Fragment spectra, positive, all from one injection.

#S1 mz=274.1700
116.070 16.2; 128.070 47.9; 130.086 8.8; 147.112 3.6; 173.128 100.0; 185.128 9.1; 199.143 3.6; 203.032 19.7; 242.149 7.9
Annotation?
No annotation. tR 3.7 min.

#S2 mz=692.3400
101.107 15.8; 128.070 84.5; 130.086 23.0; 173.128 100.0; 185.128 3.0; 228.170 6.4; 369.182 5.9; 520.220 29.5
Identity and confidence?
By mass alone: 128.070 C6H10NO2+, 101.107 C5H13N2+. tR 7.8 min.

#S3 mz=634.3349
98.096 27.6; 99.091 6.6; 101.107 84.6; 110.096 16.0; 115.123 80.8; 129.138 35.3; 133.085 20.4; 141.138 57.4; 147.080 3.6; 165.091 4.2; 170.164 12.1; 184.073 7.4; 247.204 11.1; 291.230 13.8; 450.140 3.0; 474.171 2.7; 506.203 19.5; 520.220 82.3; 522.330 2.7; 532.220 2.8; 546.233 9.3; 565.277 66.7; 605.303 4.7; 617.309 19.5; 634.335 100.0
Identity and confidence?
Losses from the precursor: NH3 to 617.309. By mass alone: 170.164 C9H20N3+, 141.138 C8H17N2+, 133.085 C6H13O3+, 129.138 C7H17N2+, 115.123 C6H15N2+, 110.096 C7H12N+, 101.107 C5H13N2+, 99.091 C5H11N2+, 98.096 C6H12N+. Often a marker: 133.085 (polyethylene glycol unit); isomers are possible. Candidate ion formulas, none certain: C38H44N5O4+, score 0.20. tR 8.0 min.

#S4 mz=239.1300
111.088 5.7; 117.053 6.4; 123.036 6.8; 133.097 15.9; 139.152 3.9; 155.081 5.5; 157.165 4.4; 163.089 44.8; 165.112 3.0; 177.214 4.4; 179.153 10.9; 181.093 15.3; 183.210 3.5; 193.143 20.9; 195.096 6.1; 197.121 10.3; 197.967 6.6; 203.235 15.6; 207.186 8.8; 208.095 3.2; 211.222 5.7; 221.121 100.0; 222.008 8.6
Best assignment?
Losses from the precursor: C2H2O to 197.121. tR 5.9 min.

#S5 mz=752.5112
117.090 3.4; 121.064 21.8 (C8H9O+); 131.070 13.9 (C6H11O3+); 133.085 100.0 (C6H13O3+); 147.080 17.8 (C10H11O+); 149.096 7.8 (C10H13O+); 165.090 17.4 (C10H13O2+); 175.096 5.5 (C8H15O4+); 177.111 19.9 (C8H17O4+); 191.107 7.6 (C12H15O2+); 193.121 4.2 (C12H17O2+); 209.116 8.9 (C12H17O3+); 211.131 3.9; 233.189 50.5 (C16H25O+); 259.203 7.0 (C18H27O+); 275.234 4.0; 277.215 79.8 (C18H29O2+); 321.242 3.8
What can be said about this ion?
[M+NH4]+ of C38H70O13; a weak lead is CC(C)(C)CC(C)(C)c1ccc(OCCOCCOCCOCCOCCOCCOCCOCCOCCOCCOCCOCCO)cc1 or something close to it. tR 10.9 min.
Chance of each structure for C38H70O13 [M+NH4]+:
CC(C)(C)CC(C)(C)c1ccc(OCCOCCOCCOCCOCCOCCOCCOCCOCCOCCOCCOCCO)cc1, p=0.25
CCCCCCCCc1ccc(OCCOCCOCCOCCOCCOCCOCCOCCOCCOCCOCCOCCO)cc1, p=0.17
none of these, p=0.58

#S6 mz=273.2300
116.070 7.1 (C5H10NO2+); 116.967 3.5; 127.122 9.8 (C7H15N2+); 129.138 3.8; 141.138 9.4 (C8H17N2+); 185.127 100.0 (C9H17N2O2+ (loss of C4H12N2)); 187.143 10.7 (C9H19N2O2+ (loss of C4H10N2)); 199.143 3.5; 230.185 5.2 (C11H24N3O2+ (loss of C2H5N)); 273.227 35.7 (precursor)
Annotation?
Ion C13H29N4O2+, likely [M+H]+ of C13H28N4O2; structure open. tR 6.1 min.

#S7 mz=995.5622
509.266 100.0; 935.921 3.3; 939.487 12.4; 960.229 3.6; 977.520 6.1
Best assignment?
Ion formula probably C58H86NaO8P2+. Another ion of the same compound would help confirm this. tR 9.0 min.

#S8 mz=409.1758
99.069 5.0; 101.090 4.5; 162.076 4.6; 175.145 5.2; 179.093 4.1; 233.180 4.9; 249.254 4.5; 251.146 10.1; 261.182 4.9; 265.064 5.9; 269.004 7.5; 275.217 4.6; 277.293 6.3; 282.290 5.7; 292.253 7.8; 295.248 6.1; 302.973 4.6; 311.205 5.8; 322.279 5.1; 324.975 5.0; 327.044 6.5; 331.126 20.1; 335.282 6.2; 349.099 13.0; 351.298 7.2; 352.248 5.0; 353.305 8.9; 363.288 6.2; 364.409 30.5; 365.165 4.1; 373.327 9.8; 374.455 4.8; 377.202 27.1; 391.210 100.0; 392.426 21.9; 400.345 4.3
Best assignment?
Ion formula probably C23H25N2O5+. This scan alone may not settle the call. Some main peaks are unassigned, so the spectrum may be mixed. tR 7.6 min.

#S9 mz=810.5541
91.054 6.1 (C7H7+); 93.070 4.7 (C7H9+); 117.091 3.5; 119.049 3.2; 119.085 4.1 (C9H11+); 121.064 41.0 (C8H9O+); 131.070 8.8 (C6H11O3+); 133.085 91.9 (C6H13O3+); 135.080 9.8 (C9H11O+); 135.116 3.4; 147.080 32.4 (C10H11O+); 149.096 16.5 (C10H13O+); 163.111 8.1 (C11H15O+); 165.090 14.5 (C10H13O2+); 177.111 11.8 (C8H17O4+); 177.126 4.5 (C12H17O+); 184.072 11.6 (C9H12O4+•); 191.106 3.4; 207.996 3.5; 247.204 100.0 (C17H27O+); 273.220 5.7 (C19H29O+); 289.252 4.8 (C20H33O+); 291.230 52.1 (C19H31O2+)
Best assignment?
[M+NH4]+ of C41H76O14; a weak lead is CCCCCCCCCc1ccc(OCCOCCOCCOCCOCCOCCOCCOCCOCCOCCOCCOCCOCCO)cc1 or something close to it. Likely class: Phenol ethers. tR 12.8 min.
Chance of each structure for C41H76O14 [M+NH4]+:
CCCCCCCCCc1ccc(OCCOCCOCCOCCOCCOCCOCCOCCOCCOCCOCCOCCOCCO)cc1, p=0.24
CCC(C)CCC(CC)c1ccc(OCCOCCOCCOCCOCCOCCOCCOCCOCCOCCOCCOCCOCCO)cc1, p=0.06
CCCCCCC(C)(C)c1ccc(OCCOCCOCCOCCOCCOCCOCCOCCOCCOCCOCCOCCOCCO)cc1, p=0.05
CCCCCC(C)(CC)c1ccc(OCCOCCOCCOCCOCCOCCOCCOCCOCCOCCOCCOCCOCCO)cc1, p=0.04
none of these, p=0.61

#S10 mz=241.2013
153.102 4.3 (C8H13N2O+ (loss of C4H12N2)); 155.117 22.1 (C8H15N2O+ (loss of C4H10N2)); 184.144 100.0 (C9H18N3O+ (loss of C3H7N)); 198.159 52.0 (C10H20N3O+ (loss of C2H5N)); 241.201 30.8 (precursor)
Best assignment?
Ion formula probably C12H25N4O+. tR 3.7 min.

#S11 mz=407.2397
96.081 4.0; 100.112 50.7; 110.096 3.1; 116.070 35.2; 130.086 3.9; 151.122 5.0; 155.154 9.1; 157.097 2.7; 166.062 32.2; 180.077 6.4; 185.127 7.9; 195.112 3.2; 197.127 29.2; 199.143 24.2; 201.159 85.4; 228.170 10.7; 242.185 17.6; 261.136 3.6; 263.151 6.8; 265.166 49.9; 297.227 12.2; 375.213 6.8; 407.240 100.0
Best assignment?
By mass alone: 155.154 C9H19N2+, 151.122 C9H15N2+, 116.070 C5H10NO2+, 100.112 C6H14N+. tR 3.9 min.

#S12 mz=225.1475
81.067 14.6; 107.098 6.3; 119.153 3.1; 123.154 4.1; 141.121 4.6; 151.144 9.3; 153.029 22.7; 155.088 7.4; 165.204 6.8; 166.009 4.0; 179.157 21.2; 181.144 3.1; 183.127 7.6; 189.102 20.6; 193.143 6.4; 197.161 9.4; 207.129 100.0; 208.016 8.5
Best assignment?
Ion formula probably C13H21O3+. This spectrum alone may not be enough to confirm it. Some main peaks are unassigned, so the spectrum may be mixed. tR 6.3 min.

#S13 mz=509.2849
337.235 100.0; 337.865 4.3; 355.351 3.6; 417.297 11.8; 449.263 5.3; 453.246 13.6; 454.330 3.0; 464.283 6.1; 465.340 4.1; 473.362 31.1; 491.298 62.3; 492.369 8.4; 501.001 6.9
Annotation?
Ion formula probably C29H42NaO6+. tR 3.0 min.

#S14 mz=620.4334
121.064 23.5 (C8H9O+); 131.070 6.3 (C6H11O3+); 133.085 100.0 (C6H13O3+); 147.080 15.2 (C10H11O+); 149.095 4.6 (C10H13O+); 165.090 32.6 (C10H13O2+); 167.106 3.9; 175.096 4.5 (C8H15O4+); 177.111 28.0 (C8H17O4+); 184.072 3.3; 191.106 5.4 (C12H15O2+); 193.121 3.0; 209.116 11.8 (C12H17O3+); 221.137 3.9; 233.189 42.5 (C16H25O+); 259.204 6.1 (C18H27O+); 277.215 79.3 (C18H29O2+); 321.241 9.0 (C20H33O3+); 491.282 4.9 (C24H43O10+); 603.408 3.1
Which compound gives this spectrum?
[M+NH4]+ of C32H58O10; a weak lead is CCCCCCCCc1ccc(OCCOCCOCCOCCOCCOCCOCCOCCOCCO)cc1 or something close to it. Likely class: Benzene and substituted derivatives. tR 11.0 min.
Chance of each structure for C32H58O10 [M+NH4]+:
Igepal CA, CC(C)(C)CC(C)(C)c1ccc(OCCOCCOCCOCCOCCOCCOCCOCCOCCO)cc1, p=0.30
CCCCCCCCc1ccc(OCCOCCOCCOCCOCCOCCOCCOCCOCCO)cc1, p=0.14
none of these, p=0.56

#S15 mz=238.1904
96.080 1.3 (C6H10N+); 110.096 1.3 (C7H12N+); 114.090 0.5; 116.967 3.7; 117.971 2.2; 125.108 0.5 (C7H13N2+); 137.107 0.5 (C8H13N2+); 138.090 2.2 (C8H12NO+); 140.107 0.6 (C8H14NO+ (loss of C5H10N2)); 150.091 0.9 (C9H12NO+ (loss of C4H12N2)); 151.086 1.3 (C8H11N2O+ (loss of C5H13N)); 152.107 0.9 (C9H14NO+ (loss of C4H10N2)); 153.026 0.8; 153.139 0.6 (C9H17N2+ (loss of C4H7NO)); 167.117 1.3 (C9H15N2O+ (loss of C4H9N)); 167.153 3.6 (C10H19N2+ (loss of C3H5NO)); 169.094 0.8; 169.132 0.7 (C9H17N2O+ (loss of C4H7N)); 181.133 6.4 (C10H17N2O+ (loss of C3H7N)); 183.148 5.6 (C10H19N2O+ (loss of C3H5N)); 193.167 0.7; 194.164 0.9 (C11H20N3+ (loss of C2H4O)); 195.036 0.7; 195.149 2.0 (C11H19N2O+ (loss of C2H5N)); 196.039 1.0; 196.875 0.5; 206.127 0.7; 209.164 1.1 (C12H21N2O+ (loss of CH3N)); 214.928 1.1; 220.130 0.8; 220.180 1.5 (C13H22N3+ (loss of H2O)); 229.923 0.9; 238.190 100.0 (precursor)
What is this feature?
Ion formula probably C13H24N3O+. tR 4.0 min.
Chance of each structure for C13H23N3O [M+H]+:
CC(C)CC12CN3CCN(CC(C3)C1=NO)C2, p=0.10
none of these, p=0.90

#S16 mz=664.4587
121.064 26.3 (C8H9O+); 128.070 7.8; 131.070 7.5 (C6H11O3+); 133.085 100.0 (C6H13O3+); 147.080 17.8 (C10H11O+); 149.095 6.2 (C10H13O+); 163.111 3.9; 165.090 26.9 (C10H13O2+); 167.106 3.8; 173.127 3.7; 175.096 4.4 (C8H15O4+); 177.111 20.8 (C8H17O4+); 184.073 4.3; 191.106 5.5 (C12H15O2+); 193.121 4.2 (C12H17O2+); 209.116 9.7 (C12H17O3+); 216.170 3.9; 221.138 3.1; 233.189 52.0 (C16H25O+); 259.204 7.4 (C18H27O+); 275.235 3.3; 277.215 84.4 (C18H29O2+); 321.241 5.1 (C20H33O3+)
Best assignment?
[M+NH4]+ of C34H62O11; a weak lead is Oxtoxynol-10, CC(C)(C)CC(C)(C)c1ccc(OCCOCCOCCOCCOCCOCCOCCOCCOCCOCCO)cc1 or something close to it. Likely class: Benzene and substituted derivatives. tR 10.9 min.
Chance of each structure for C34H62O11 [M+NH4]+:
Oxtoxynol-10, CC(C)(C)CC(C)(C)c1ccc(OCCOCCOCCOCCOCCOCCOCCOCCOCCOCCO)cc1, p=0.29
CCCCCCCCc1ccc(OCCOCCOCCOCCOCCOCCOCCOCCOCCOCCO)cc1, p=0.09
CCCCCC(C)(C)c1ccc(OCCOCCOCCOCCOCCOCCOCCOCCOCCOCCO)cc1, p=0.03
none of these, p=0.59

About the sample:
Organism or sample type: Mus musculus
MS platform: LTQ Orbitrap Velos
Time: 4 days
Material: lung
Method: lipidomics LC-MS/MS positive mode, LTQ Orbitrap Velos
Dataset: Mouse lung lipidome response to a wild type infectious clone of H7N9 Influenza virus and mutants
